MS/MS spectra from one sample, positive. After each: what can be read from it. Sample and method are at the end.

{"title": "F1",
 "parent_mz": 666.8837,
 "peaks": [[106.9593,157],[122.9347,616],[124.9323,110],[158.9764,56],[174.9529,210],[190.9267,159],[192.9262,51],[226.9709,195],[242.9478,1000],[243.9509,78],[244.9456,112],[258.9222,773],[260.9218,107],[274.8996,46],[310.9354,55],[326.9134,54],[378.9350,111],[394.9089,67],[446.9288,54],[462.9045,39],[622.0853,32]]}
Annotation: Reads as inorganic or metal-containing ion. Estimated probability 0.80. Retention 1.2 min.

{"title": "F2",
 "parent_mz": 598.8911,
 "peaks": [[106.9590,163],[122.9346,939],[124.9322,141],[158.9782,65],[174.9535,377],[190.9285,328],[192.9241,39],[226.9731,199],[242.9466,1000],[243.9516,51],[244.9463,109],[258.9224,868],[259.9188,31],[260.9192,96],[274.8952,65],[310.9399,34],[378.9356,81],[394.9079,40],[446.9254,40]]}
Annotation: Reads as inorganic or metal-containing ion. Estimated probability 0.80. Retention 1.2 min.

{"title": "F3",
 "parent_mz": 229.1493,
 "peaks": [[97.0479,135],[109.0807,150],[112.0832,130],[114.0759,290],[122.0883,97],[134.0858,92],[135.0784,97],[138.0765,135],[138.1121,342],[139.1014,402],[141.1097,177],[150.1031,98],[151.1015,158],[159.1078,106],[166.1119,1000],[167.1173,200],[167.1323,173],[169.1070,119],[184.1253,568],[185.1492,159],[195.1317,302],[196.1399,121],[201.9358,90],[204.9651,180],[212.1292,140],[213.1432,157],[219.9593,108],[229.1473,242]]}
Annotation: Precursor loses C6H6 to 151.1015. No formula scored well. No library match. Retention 1.4 min.

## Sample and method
Source given for the study: Colostethus panamansis
Acquired on: maXis
Study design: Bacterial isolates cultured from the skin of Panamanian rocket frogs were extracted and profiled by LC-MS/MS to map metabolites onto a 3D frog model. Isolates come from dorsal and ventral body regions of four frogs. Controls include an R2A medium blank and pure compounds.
Run details: medium: R2A broth; extract: ethyl acetate; setting: dorsal skin
Study: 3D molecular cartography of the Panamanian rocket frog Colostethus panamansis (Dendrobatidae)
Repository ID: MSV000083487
